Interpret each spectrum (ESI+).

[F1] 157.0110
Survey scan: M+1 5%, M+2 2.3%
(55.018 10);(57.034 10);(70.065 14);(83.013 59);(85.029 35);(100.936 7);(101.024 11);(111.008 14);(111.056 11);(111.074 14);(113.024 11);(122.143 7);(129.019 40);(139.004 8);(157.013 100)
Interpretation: Small ions: 101.024 C4H5O3+, 85.029 C4H5O2+, 57.034 C3H5O+, 55.018 C3H3O+. Formula: undetermined. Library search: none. RT = 0.8 min Energy setting: 32.

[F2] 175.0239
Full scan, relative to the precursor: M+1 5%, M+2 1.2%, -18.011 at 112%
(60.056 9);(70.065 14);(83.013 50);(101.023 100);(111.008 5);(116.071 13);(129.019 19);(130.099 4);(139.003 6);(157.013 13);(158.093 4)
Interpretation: Neutral losses: H2O to 157.013, CH2O2 to 129.019, C2H2O3 to 101.023. Small ions: 157.013 C6H5O5+, 129.019 C5H5O4+, 101.023 C4H5O3+, 83.013 C4H3O2+. Formula: undetermined. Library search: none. RT = 0.8 min Energy setting: 32.

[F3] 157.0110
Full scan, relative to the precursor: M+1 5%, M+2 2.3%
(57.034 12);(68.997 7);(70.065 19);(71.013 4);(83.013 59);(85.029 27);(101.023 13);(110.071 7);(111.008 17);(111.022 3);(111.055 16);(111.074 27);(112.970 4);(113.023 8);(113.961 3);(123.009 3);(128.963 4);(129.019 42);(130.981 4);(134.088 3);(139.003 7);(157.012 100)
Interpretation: Small ions: 101.023 C4H5O3+, 85.029 C4H5O2+, 71.013 C3H3O2+, 57.034 C3H5O+. Formula: undetermined. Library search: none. RT = 0.8 min Energy setting: 32.

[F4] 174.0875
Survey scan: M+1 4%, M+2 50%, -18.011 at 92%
(60.056 13);(70.065 96) (C4H8N+ (loss of C2H4N2O3));(71.049 23) (C4H7O+ (loss of C2H5N3O2));(83.013 27) (C4H3O2+ (loss of C2H9N3O));(84.044 4) (C4H6NO+ (loss of C2H6N2O2));(88.076 6) (C4H10NO+ (loss of C2H2N2O2));(98.975 5);(101.023 54) (C4H5O3+ (loss of C2H7N3));(112.087 7) (C5H10N3+ (loss of CH2O3));(114.055 100) (C5H8NO2+ (loss of CH4N2O));(115.039 5) (C5H7O3+ (loss of CH5N3));(126.055 4);(128.072 4);(129.018 11);(130.099 7);(132.958 6);(146.093 4) (C5H12N3O2+ (loss of CO));(157.013 7);(174.087 84) (precursor)
Interpretation: Tentatively 2-oxoarginine, N=C(N)NCCCC(=O)C(=O)O (C6H11N3O3, [M+H]+). Estimated probability 0.66. RT = 0.8 min Energy setting: 32.
Candidates for C6H11N3O3 [M+H]+, with the chance of each: 0.66 2-oxoarginine, N=C(N)NCCCC(=O)C(=O)O; 0.34 not listed

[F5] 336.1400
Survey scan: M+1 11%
(56.050 4) (C3H6N+);(74.060 23) (C3H8NO+);(84.045 14) (C4H6NO+);(84.081 6) (C5H10N+);(101.071 11) (C4H9N2O+);(102.055 13) (C4H8NO2+);(106.050 9) (C3H8NO3+);(129.103 6) (C6H13N2O+);(140.071 30) (C7H10NO2+ (loss of C5H12N2O6));(158.082 6) (C7H12NO3+ (loss of C5H10N2O5));(159.078 5);(168.066 18) (C8H10NO3+ (loss of C4H12N2O5));(170.046 4);(173.985 3);(177.957 5);(185.092 17) (C8H13N2O3+ (loss of C4H9NO5));(187.072 3);(199.071 7) (C8H11N2O4+ (loss of C4H11NO4));(203.103 100) (C8H15N2O4+ (loss of C4H7NO4));(215.995 6);(217.082 16) (C8H13N2O5+ (loss of C4H9NO3));(218.869 3);(231.098 79) (C9H15N2O5+ (loss of C3H7NO3));(257.078 6);(318.131 10)
Interpretation: [M+H]+ of C12H21N3O8; a weak lead is Thr-Glu-Ser, CC(O)C(N)C(=O)NC(CCC(=O)O)C(=O)NC(CO)C(=O)O or something close to it. Estimated probability 0.52. RT = 0.8 min Energy setting: 32.
Candidates for C12H21N3O8 [M+H]+, with the chance of each: 0.38 Thr-Glu-Ser, CC(O)C(N)C(=O)NC(CCC(=O)O)C(=O)NC(CO)C(=O)O; 0.62 not listed

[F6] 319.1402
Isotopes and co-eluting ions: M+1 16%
(84.045 5) (C4H6NO+);(110.071 51) (C5H8N3+);(136.076 15) (C8H10NO+ (loss of C7H9N3O3));(156.077 100) (C6H10N3O2+ (loss of C9H9NO2));(166.061 6) (C7H8N3O2+ (loss of C8H11NO2));(228.113 4) (C13H14N3O+ (loss of C2H5NO3));(273.134 5);(284.102 5);(301.130 20) (C15H17N4O3+ (loss of H2O));(319.140 27) (precursor)
Interpretation: [M+H]+ of C15H18N4O4; probably YH dipeptide, NC(Cc1ccc(O)cc1)C(=O)NC(Cc1cnc[nH]1)C(=O)O or a near isomer. Estimated probability 0.75. RT = 0.8 min Energy setting: 32.
Candidates for C15H18N4O4 [M+H]+, with the chance of each: 0.75 YH dipeptide, NC(Cc1ccc(O)cc1)C(=O)NC(Cc1cnc[nH]1)C(=O)O; 0.25 not listed

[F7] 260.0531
(60.045 17) (C2H6NO+);(70.065 10) (C4H8N+ (loss of C4H7KO6));(84.044 92) (C4H6NO+ (loss of C4H9KO5));(84.081 16) (C5H10N+ (loss of C3H5KO6));(85.029 52) (C4H5O2+ (loss of C4H10KNO4));(88.039 12) (C3H6NO2+ (loss of C5H9KO4));(98.984 8) (C2H4KO2+ (loss of C6H11NO4));(102.055 43) (C4H8NO2+ (loss of C4H7KO4));(104.107 6) (C5H14NO+ (loss of C3HKO5));(116.071 8) (C5H10NO2+ (loss of C3H5KO4));(128.071 6) (C6H10NO2+ (loss of C2H5KO4));(129.102 15);(130.050 28) (C5H8NO3+ (loss of C3H7KO3));(130.106 8);(131.035 14) (C5H7O4+ (loss of C3H8KNO2));(131.108 6);(140.002 9);(150.055 9) (C8H8NO2+ (loss of H7KO4));(158.014 6);(168.066 100) (C8H10NO3+ (loss of H5KO3));(173.022 7) (C5H10KO4+ (loss of C3H5NO2));(175.120 7);(185.057 9) (C7H14KO3+ (loss of CHNO3));(196.060 80);(214.071 88);(225.088 5);(242.064 77);(243.101 9)
Interpretation: [M+K]+ of C8H15NO6; a weak lead is N-acetylglucosamine, CC(=O)NC1C(O)OC(CO)C(O)C1O or something close to it. Class: Organooxygen compounds. This ion alone may not settle the call. Estimated probability 0.70. The spectrum may be mixed. RT = 0.9 min Energy setting: 32.

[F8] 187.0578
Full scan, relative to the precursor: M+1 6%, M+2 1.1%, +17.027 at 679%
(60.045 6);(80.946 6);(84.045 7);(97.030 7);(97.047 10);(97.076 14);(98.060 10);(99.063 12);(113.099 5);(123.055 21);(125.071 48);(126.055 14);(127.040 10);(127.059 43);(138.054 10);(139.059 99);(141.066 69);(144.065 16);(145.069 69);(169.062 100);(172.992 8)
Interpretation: Small ions: 141.066 C6H9N2O2+, 123.055 C6H7N2O+, 84.045 C4H6NO+. Formula: undetermined. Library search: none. RT = 0.9 min Energy setting: 32.

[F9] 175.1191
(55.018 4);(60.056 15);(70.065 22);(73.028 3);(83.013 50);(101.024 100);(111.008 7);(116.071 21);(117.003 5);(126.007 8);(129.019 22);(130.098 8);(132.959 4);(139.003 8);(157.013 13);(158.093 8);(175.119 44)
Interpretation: The ion is C6H15N4O2+. The spectrum may be mixed. RT = 0.9 min Energy setting: 32.

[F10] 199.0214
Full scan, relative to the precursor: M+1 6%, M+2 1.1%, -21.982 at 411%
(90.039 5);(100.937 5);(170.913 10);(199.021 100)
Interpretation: The ion is C6H8NaO6+. This ion alone may not settle the call. RT = 0.9 min Energy setting: 32.

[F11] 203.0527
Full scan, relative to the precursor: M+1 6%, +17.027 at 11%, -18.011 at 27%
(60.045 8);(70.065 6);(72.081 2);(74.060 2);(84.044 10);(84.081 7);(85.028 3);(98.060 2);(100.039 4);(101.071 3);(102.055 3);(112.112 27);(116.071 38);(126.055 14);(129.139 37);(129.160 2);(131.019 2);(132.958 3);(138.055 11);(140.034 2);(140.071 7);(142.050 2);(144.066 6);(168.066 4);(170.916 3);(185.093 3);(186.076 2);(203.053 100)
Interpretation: Small ions: 138.055 C7H8NO2+, 126.055 C6H8NO2+, 100.039 C4H6NO2+, 84.044 C4H6NO+, 60.045 C2H6NO+. Commonly read as 84.044 (glutamate or glutamine fragment), though other structures fit. Formula: undetermined. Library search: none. RT = 0.9 min Energy setting: 32.

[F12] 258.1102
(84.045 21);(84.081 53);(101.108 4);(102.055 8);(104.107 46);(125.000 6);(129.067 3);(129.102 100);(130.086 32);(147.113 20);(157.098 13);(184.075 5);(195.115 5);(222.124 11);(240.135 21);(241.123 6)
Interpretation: The ion is C8H21NO6P+. The spectrum may be mixed. RT = 0.9 min Energy setting: 32.

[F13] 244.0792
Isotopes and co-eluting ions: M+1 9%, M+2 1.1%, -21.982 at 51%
(61.016 1);(61.022 1);(124.038 1) (C4H7NNaO2+ (loss of C4H8O4));(143.031 1);(226.069 10) (C8H13NNaO5+ (loss of H2O));(244.079 100) (precursor)
Interpretation: Tentatively N-Acetyl-D-Mannosamine, CC(=O)NC(C=O)C(O)C(O)C(O)CO (C8H15NO6, [M+Na]+). Estimated probability 0.68. RT = 0.9 min Energy setting: 32.
Candidates for C8H15NO6 [M+Na]+, with the chance of each: 0.68 N-Acetyl-D-Mannosamine, CC(=O)NC(C=O)C(O)C(O)C(O)CO; 0.07 N-acetylglucosamine, CC(=O)NC1C(O)OC(CO)C(O)C1O; 0.25 not listed

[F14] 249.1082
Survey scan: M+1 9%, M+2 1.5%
(56.050 7) (C3H6N+ (loss of C6H11NO6));(74.060 40) (C3H8NO+ (loss of C6H9NO5));(84.045 34) (C4H6NO+ (loss of C5H11NO5));(98.975 4);(102.055 34) (C4H8NO2+ from *CCC(N)C(=O)O);(110.072 5);(120.066 100) (C4H10NO3+ from *NC(C(=O)O)C(C)O);(130.050 20) (C5H8NO3+ from *C(=O)CCC(N)C(=O)O);(140.070 6) (C7H10NO2+ (loss of C2H7NO4));(148.061 9) (C5H10NO4+ from *C(=O)NC(C(=O)O)C(C)O);(158.996 3);(176.082 4);(185.093 5) (C8H13N2O3+ (loss of CH2O2 + H2O));(186.077 14) (C8H12NO4+ (loss of CH5NO2));(221.103 6);(231.098 24) (C9H15N2O5+ (loss of H2O));(232.082 9) (C9H14NO6+ (loss of NH3));(249.106 34) (precursor)
Interpretation: Likely gamma-glutamylthreonine, CC(O)C(NC(=O)CCC(N)C(=O)O)C(=O)O (C9H16N2O6, [M+H]+). Estimated probability 0.77. RT = 0.9 min Energy setting: 32.
Candidates for C9H16N2O6 [M+H]+, with the chance of each: 0.77 gamma-glutamylthreonine, CC(O)C(NC(=O)CCC(N)C(=O)O)C(=O)O; 0.23 not listed

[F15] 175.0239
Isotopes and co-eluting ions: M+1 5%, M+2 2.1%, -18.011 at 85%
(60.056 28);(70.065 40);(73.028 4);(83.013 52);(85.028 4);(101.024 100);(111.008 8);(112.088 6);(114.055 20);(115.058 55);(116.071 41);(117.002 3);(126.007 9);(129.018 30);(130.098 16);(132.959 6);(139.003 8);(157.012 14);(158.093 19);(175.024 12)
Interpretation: Neutral losses: CH2O2 to 129.018, C2H2O3 to 101.024. Small ions: 129.018 C5H5O4+, 111.008 C5H3O3+, 101.024 C4H5O3+, 83.013 C4H3O2+. Formula: undetermined. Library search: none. RT = 0.9 min Energy setting: 32.

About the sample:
Organism or sample type: Homo sapiens
Acquired on: Thermo Q Exactive HF-X Orbitrap
Material: seminal plasma
Clinical group: low semen quality
Birth outcome: Live birth
This injection: seminal quality: LSQ; chromatography: Reversed phase; Acquity UPLC HSS T3 C18 (100 x 2.1mm, 1.8um)
Data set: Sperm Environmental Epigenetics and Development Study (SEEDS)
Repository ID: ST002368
